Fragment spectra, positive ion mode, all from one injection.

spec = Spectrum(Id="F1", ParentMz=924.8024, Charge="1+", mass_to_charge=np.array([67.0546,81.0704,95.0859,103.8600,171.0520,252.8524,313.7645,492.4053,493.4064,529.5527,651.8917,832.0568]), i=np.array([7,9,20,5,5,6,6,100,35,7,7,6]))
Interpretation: Tentative composition C59H106NO6+. Estimated probability 0.85. RT = 377 s.
Peaks: 67.0546 C5H7+; 81.0704 C6H9+; 95.0859 C7H11+; 492.4053 C30H54NO4+

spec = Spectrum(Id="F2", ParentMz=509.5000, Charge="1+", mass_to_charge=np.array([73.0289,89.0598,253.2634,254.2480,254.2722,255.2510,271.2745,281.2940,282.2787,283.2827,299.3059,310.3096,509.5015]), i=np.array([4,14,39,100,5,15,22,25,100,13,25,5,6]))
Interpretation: Tentatively N-[2-(tetradecanoylamino)ethyl]hexadecanamide, CCCCCCCCCCCCCCCC(=O)NCCNC(=O)CCCCCCCCCCCCC or a related isomer (C32H64N2O2, [M+H]+). Estimated probability 0.52. RT = 385 s.
Peaks: 73.0289 C3H5O2+; 253.2634 C16H33N2+; 254.2480 C16H32NO+; 271.2745 C16H35N2O+; 281.2940 C18H37N2+; 282.2787 C18H36NO+; 299.3059 C18H39N2O+; 310.3096 C20H40NO+; 509.5015 C32H65N2O2+ (precursor)
Structure candidates for C32H64N2O2 [M+H]+, most likely first: N-[2-(tetradecanoylamino)ethyl]hexadecanamide, CCCCCCCCCCCCCCCC(=O)NCCNC(=O)CCCCCCCCCCCCC 0.42; something else 0.58

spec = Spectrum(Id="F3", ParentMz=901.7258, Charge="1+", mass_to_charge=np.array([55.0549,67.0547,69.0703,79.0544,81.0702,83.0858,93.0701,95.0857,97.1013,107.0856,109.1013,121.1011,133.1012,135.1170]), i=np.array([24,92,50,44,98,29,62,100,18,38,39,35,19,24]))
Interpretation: Tentative composition C57H98NaO6+. RT = 402 s.
Peaks: 55.0549 C4H7+; 67.0547 C5H7+; 69.0703 C5H9+; 79.0544 C6H7+; 81.0702 C6H9+; 83.0858 C6H11+; 93.0701 C7H9+; 95.0857 C7H11+; 97.1013 C7H13+; 107.0856 C8H11+; 109.1013 C8H13+; 121.1011 C9H13+; 133.1012 C10H13+; 135.1170 C10H15+

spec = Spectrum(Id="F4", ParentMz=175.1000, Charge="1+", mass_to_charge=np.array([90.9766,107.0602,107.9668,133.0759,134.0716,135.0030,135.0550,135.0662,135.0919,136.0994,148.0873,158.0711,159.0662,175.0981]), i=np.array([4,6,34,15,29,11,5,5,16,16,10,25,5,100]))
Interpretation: Tentative composition C9H11N4+. Estimated probability 0.88. RT = 416 s.
Peaks: 107.0602 C6H7N2+; 133.0759 C8H9N2+; 134.0716 C7H8N3+; 135.0662 C6H7N4+; 135.0919 C8H11N2+; 148.0873 C8H10N3+; 158.0711 C9H8N3+; 159.0662 C8H7N4+; 175.0981 C9H11N4+ (precursor)

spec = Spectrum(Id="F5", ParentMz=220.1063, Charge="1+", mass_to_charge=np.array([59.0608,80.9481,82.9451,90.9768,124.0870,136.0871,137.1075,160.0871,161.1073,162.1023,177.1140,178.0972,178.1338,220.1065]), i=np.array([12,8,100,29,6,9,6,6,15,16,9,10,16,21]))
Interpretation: By mass alone: 161.1073 C10H13N2+, 137.1075 C8H13N2+, 59.0608 C2H7N2+. Formula: undetermined. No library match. RT = 460 s

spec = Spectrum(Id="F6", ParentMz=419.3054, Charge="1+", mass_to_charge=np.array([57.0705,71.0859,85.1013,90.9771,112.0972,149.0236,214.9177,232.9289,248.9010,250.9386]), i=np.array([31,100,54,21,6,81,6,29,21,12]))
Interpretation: By mass alone: 85.1013 C6H13+, 71.0859 C5H11+, 57.0705 C4H9+. Formula: undetermined. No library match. RT = 486 s

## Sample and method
MS platform: Q Exactive
Sample metadata: material: sulfa drug standard mix (sulfamethazine, sulfamethizole, sulfachloropyridazine, amitriptyline, coumarin 314); run type: standard
Study: ONR RatStudy
Accession: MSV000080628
